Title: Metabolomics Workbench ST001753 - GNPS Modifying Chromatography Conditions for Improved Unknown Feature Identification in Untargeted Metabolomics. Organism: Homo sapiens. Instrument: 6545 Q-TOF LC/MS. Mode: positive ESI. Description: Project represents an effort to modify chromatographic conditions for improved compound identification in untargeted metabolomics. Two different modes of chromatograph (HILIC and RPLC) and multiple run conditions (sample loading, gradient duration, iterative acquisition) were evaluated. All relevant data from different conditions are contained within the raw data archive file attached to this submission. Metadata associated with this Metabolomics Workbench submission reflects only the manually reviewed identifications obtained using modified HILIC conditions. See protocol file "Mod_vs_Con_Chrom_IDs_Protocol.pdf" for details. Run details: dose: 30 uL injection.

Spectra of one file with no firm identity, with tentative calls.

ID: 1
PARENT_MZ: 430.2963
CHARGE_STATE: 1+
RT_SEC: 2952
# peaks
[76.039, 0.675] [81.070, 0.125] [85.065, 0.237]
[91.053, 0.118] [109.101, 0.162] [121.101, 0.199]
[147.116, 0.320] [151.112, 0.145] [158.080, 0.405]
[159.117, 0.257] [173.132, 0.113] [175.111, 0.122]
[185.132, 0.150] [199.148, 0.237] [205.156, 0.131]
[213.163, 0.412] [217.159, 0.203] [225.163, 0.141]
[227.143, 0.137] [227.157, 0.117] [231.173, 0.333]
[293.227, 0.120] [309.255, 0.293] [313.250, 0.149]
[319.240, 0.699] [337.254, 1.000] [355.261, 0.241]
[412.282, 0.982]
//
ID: Composition C26H40NO4+; not identified further.

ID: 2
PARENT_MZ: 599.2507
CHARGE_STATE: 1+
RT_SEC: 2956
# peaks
[79.055, 0.010] [84.080, 0.017] [165.102, 0.010]
[280.898, 0.009] [285.122, 0.020](C16H17N2O3+) [297.122, 0.084]
[299.139, 0.040](C17H19N2O3+) [313.115, 0.098](C12H17N4O6+) [314.117, 0.011]
[318.022, 0.008] [333.151, 0.010] [388.157, 0.013]
[410.685, 0.010] [430.173, 0.011] [446.171, 0.009]
[459.176, 0.014] [464.179, 0.028] [477.178, 0.011]
[479.022, 0.009] [508.213, 0.008] [509.206, 0.008]
[511.170, 0.013] [522.221, 0.011] [533.711, 0.009]
[571.246, 0.015] [581.238, 0.433](C33H33N4O6+ (loss of H2O)) [582.243, 0.055]
[599.248, 1.000](C33H35N4O7+ (precursor))
//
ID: Likely formula C33H34N4O7 ([M+H]+, ion C33H35N4O7+). Class: Tetrapyrroles and derivatives.

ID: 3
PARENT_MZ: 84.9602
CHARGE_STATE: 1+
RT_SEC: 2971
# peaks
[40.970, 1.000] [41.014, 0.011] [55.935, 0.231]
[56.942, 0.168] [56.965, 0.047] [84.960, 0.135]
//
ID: Reads as inorganic or metal-containing ion.

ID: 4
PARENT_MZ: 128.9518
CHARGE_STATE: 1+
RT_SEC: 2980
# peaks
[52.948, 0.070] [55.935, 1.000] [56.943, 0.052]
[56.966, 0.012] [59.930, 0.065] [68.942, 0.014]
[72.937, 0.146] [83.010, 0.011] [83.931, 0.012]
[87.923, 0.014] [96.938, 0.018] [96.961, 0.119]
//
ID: Reads as inorganic or metal-containing ion.

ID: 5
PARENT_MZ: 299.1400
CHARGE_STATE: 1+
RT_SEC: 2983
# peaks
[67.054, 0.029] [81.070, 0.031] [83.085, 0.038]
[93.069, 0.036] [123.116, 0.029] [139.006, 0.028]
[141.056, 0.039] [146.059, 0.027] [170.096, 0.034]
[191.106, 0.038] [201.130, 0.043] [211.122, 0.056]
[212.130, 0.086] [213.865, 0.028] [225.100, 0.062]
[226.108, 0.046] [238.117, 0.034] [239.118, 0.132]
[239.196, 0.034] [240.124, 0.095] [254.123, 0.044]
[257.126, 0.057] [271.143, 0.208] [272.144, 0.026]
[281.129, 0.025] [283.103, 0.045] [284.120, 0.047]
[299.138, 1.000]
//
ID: Composition C17H19N2O3+; not identified further.

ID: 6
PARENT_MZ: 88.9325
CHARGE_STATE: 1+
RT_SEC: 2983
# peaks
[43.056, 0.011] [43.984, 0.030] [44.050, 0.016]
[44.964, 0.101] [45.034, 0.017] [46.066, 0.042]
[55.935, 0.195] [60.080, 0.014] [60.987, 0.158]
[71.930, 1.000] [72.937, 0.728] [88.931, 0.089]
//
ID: Reads as inorganic or metal-containing ion.

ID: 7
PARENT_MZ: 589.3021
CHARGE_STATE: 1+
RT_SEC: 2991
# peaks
[70.065, 0.079](C4H8N+) [74.933, 0.048] [166.978, 0.024]
[193.919, 0.043] [229.192, 0.030] [256.988, 0.031]
[299.141, 0.056](C20H20NaO+) [307.012, 0.037] [313.076, 0.033]
[333.059, 0.042](C15H10N4NaO4+) [338.942, 0.028] [348.212, 0.042](C15H30N3O6+)
[413.171, 0.042] [413.281, 0.025](C28H38NaO+) [421.229, 0.034]
[435.006, 0.022] [447.214, 0.028](C26H32NaO5+) [464.216, 0.433]
[465.126, 0.049] [465.223, 0.428] [466.230, 0.199](C24H33N3NaO5+)
[466.956, 0.059] [475.195, 0.026](C24H28N4NaO5+) [517.225, 0.031]
[572.262, 0.033] [577.140, 0.028] [580.602, 0.030]
[589.301, 1.000](C31H42N4NaO6+ (precursor))
//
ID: Best ion formula, uncertain: C31H42N4NaO6+.
Candidates for C31H42N4O6 [M+Na]+, with the chance of each: 0.15 CC1CN(C(C)CO)C(=O)c2cccc(NC(=O)NC3CCCCC3)c2OC1CN(C)Cc1ccc(C(=O)O)cc1; 0.05 CC1CN(C(C)CO)C(=O)c2cccc(NC(=O)NC3CCCCC3)c2OC1CN(C)Cc1ccc2c(c1)OCO2; 0.80 not listed

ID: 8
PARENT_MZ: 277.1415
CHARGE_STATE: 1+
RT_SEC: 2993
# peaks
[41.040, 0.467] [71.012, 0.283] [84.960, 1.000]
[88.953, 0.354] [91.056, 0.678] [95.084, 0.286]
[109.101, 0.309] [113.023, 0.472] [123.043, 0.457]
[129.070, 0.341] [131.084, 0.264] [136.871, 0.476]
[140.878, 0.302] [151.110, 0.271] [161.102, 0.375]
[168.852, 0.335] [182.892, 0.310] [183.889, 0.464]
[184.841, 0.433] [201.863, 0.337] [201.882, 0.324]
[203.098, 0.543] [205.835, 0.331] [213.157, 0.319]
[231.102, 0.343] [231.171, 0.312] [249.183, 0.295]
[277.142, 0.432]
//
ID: Best ion formula, uncertain: C14H22NaO4+. The call may need more than this one scan. Some main peaks are unassigned, so the spectrum may be mixed.

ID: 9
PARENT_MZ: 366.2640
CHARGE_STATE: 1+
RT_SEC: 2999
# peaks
[55.055, 0.029] [60.081, 0.234](C3H10N+) [67.055, 0.051](C5H7+)
[79.054, 0.019] [81.070, 0.095](C6H9+) [85.029, 1.000](C4H5O2+)
[85.063, 0.022] [93.069, 0.056](C7H9+) [95.085, 0.124](C7H11+)
[103.039, 0.041](C4H7O3+) [107.084, 0.054](C8H11+) [109.101, 0.072](C8H13+)
[117.072, 0.017] [121.100, 0.120] [131.084, 0.047]
[135.081, 0.017] [135.118, 0.021] [144.102, 0.043](C7H14NO2+)
[145.101, 0.030] [149.096, 0.040] [157.050, 0.063](C7H9O4+)
[159.117, 0.027] [161.132, 0.035] [163.148, 0.063](C12H19+)
[177.163, 0.044](C13H21+) [187.148, 0.073](C14H19+) [205.158, 0.054](C14H21O+)
[366.263, 0.475](C21H36NO4+ (precursor))
//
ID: A weak lead: CAR 14:3, C21H35NO4, [M+H]+.

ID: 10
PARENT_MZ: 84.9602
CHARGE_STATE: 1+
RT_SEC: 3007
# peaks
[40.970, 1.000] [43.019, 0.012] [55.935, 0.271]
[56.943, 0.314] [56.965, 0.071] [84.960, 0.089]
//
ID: Reads as inorganic or metal-containing ion.

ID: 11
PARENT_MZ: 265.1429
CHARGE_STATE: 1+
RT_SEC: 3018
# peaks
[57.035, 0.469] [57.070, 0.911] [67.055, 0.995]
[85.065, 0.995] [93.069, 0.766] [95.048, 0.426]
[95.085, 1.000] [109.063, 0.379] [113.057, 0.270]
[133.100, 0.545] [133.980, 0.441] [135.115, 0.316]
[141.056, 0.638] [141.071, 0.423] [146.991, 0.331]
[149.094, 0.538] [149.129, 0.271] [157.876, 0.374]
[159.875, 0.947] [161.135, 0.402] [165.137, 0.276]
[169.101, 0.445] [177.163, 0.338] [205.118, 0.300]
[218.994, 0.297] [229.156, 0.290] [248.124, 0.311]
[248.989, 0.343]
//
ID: Neutral losses: C5H8O4 to 133.100. By mass alone: 95.085 C7H11+, 85.065 C5H9O+, 67.055 C5H7+, 57.070 C4H9+. No formula scored well. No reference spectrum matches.

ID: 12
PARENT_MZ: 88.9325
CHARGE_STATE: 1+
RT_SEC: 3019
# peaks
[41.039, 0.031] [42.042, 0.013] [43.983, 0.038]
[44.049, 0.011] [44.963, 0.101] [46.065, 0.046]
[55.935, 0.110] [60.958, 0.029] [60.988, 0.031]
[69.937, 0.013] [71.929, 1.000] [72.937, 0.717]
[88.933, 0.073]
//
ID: Reads as inorganic or metal-containing ion.

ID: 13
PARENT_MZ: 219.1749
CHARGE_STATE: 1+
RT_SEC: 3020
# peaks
[55.053, 0.038] [69.070, 0.061](C5H9+) [71.048, 0.029]
[77.038, 0.031] [79.054, 0.030] [84.997, 0.042]
[91.054, 0.030] [93.070, 0.045](C7H9+) [105.067, 0.058]
[107.085, 0.084](C8H11+) [117.070, 0.044](C9H9+) [119.087, 0.034]
[121.100, 0.136](C9H13+ (loss of C6H10O)) [131.087, 0.031] [133.064, 0.033]
[133.100, 0.210](C10H13+ (loss of C5H10O)) [135.081, 0.027] [143.085, 0.037]
[147.082, 0.037] [157.099, 0.065] [161.095, 0.037](C11H13O+ (loss of C4H10))
[161.132, 0.092](C12H17+ (loss of C3H6O)) [163.074, 0.032] [187.111, 0.032]
[191.143, 0.039](C13H19O+ (loss of C2H4)) [201.126, 0.027] [203.143, 0.840](C14H19O+ (loss of CH4))
[219.174, 1.000](C15H23O+ (precursor))
//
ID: [M+H-H2O]+ of C15H24O2; best candidate, uncertain: 3,5-Di-tert-butyl-4-hydroxybenzyl alcohol, CC(C)(C)c1cc(CO)cc(C(C)(C)C)c1O. Class: Benzene and substituted derivatives.
Candidates for C15H24O2 [M+H-H2O]+, with the chance of each: 0.63 3,5-Di-tert-butyl-4-hydroxybenzyl alcohol, CC(C)(C)c1cc(CO)cc(C(C)(C)C)c1O; 0.03 2,6-di-tert-butyl-4-methoxyphenol, COc1cc(C(C)(C)C)c(O)c(C(C)(C)C)c1; 0.34 not listed

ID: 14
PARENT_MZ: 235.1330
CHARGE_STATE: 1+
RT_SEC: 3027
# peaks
[43.055, 0.342](C3H7+) [51.023, 0.233](C4H3+) [53.039, 0.173](C4H5+)
[57.070, 0.635](C4H9+) [67.053, 0.195] [78.045, 0.224]
[81.069, 0.480](C6H9+) [93.068, 0.402] [95.047, 0.293]
[95.085, 0.271](C7H11+) [105.069, 0.245](C8H9+) [107.015, 0.176]
[107.048, 0.259](C7H7O+) [119.085, 0.411](C9H11+) [121.100, 0.334]
[123.079, 0.266] [125.029, 0.174] [135.081, 0.501](C9H11O+)
[137.059, 0.259](C8H9O2+ (loss of C6H10O)) [147.081, 0.479](C10H11O+ (loss of C4H8O2)) [149.095, 0.218](C10H13O+ (loss of C4H6O2))
[151.075, 0.581](C9H11O2+ (loss of C5H8O)) [170.867, 0.176] [175.109, 0.197]
[189.166, 0.177] [193.087, 0.754] [193.121, 1.000](C12H17O2+ (loss of C2H2O))
[235.132, 0.341](C14H19O3+ (precursor))
//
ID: Best ion formula, uncertain: C14H19O3+.

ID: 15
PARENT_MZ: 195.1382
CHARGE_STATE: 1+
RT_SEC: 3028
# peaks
[41.038, 0.129](C3H5+) [43.019, 0.228] [43.054, 0.323](C3H7+)
[45.035, 0.212] [55.055, 0.203](C4H7+) [57.033, 0.142](C3H5O+)
[57.069, 0.358](C4H9+) [58.066, 0.129] [67.055, 0.867](C5H7+)
[69.070, 0.465](C5H9+) [79.055, 0.755](C6H7+) [81.071, 0.535](C6H9+)
[91.054, 0.321](C7H7+) [93.070, 1.000](C7H9+) [94.067, 0.147]
[95.085, 0.255](C7H11+) [97.065, 0.141](C6H9O+ (loss of C6H10O)) [105.069, 0.110](C8H9+ (loss of C4H10O2))
[107.086, 0.407](C8H11+ (loss of C4H8O2)) [109.101, 0.198](C8H13+ (loss of C4H6O2)) [119.084, 0.234]
[124.992, 0.139] [133.101, 0.214](C10H13+ (loss of C2H6O2)) [135.116, 0.250](C10H15+ (loss of C2H4O2))
[140.051, 0.113] [149.060, 0.218] [159.117, 0.224](C12H15+ (loss of 2 H2O))
[167.069, 0.161]
//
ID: Likely formula C12H18O2 ([M+H]+, ion C12H19O2+). Class: Lactones.

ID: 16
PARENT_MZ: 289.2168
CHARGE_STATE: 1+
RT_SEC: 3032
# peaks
[81.070, 0.020] [83.050, 0.045](C5H7O+) [93.069, 0.031]
[95.085, 0.022] [97.065, 1.000](C6H9O+) [97.100, 0.024]
[98.069, 0.017] [109.065, 0.820](C7H9O+) [119.085, 0.024]
[121.099, 0.027] [123.080, 0.035] [131.086, 0.037]
[133.100, 0.035] [147.116, 0.046](C11H15+) [159.117, 0.027]
[161.131, 0.047](C12H17+) [171.115, 0.024] [173.128, 0.017]
[175.148, 0.036] [177.126, 0.022] [187.148, 0.031]
[189.162, 0.036] [197.134, 0.017] [199.148, 0.027]
[213.164, 0.033] [253.196, 0.121](C19H25+ (loss of 2 H2O)) [271.205, 0.075](C19H27O+ (loss of H2O))
[289.216, 0.333](C19H29O2+ (precursor))
//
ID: [M+H]+ of C19H28O2; best candidate, uncertain: Testosterone, CC12CCC(=O)C=C1CCC1C2CCC2(C)C(O)CCC12.
Candidates for C19H28O2 [M+H]+, with the chance of each: 0.64 Testosterone, CC12CCC(=O)C=C1CCC1C2CCC2(C)C(O)CCC12; 0.04 CC1CC2C(CCC3=CC(=O)CCC32C)C2CCC(O)C12; 0.32 not listed

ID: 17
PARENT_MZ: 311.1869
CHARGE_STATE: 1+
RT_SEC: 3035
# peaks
[57.070, 0.192](C4H9+) [97.028, 0.012] [99.044, 0.012]
[111.044, 0.051](C6H7O2+) [153.054, 0.074](C8H9O3+) [163.037, 0.015]
[167.105, 0.031] [181.049, 0.067](C9H9O4+) [181.121, 0.032]
[191.105, 0.042] [209.117, 1.000](C12H17O3+) [210.122, 0.023]
[219.101, 0.013] [237.112, 0.402](C13H17O4+ (loss of C4H10O)) [238.116, 0.019]
[255.121, 0.033] [265.179, 0.041](C16H25O3+ (loss of CH2O2))
//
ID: Best ion formula, uncertain: C17H27O5+. The call may need more than this one scan.

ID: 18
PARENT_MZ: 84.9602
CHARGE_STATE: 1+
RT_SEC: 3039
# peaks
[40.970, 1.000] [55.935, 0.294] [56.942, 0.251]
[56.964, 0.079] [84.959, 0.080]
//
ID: Reads as inorganic or metal-containing ion.

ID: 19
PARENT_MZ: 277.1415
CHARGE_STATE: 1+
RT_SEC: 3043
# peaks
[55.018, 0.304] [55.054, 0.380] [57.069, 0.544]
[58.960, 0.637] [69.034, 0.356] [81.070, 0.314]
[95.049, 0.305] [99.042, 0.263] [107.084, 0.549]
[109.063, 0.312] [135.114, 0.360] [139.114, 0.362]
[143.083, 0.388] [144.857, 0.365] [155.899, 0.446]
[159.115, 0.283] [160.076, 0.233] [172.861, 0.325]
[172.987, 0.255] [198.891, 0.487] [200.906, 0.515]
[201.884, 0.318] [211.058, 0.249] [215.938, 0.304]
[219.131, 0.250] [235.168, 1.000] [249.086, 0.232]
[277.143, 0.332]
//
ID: Best ion formula, uncertain: C11H21N2O6+. The call may need more than this one scan. Some main peaks are unassigned, so the spectrum may be mixed.
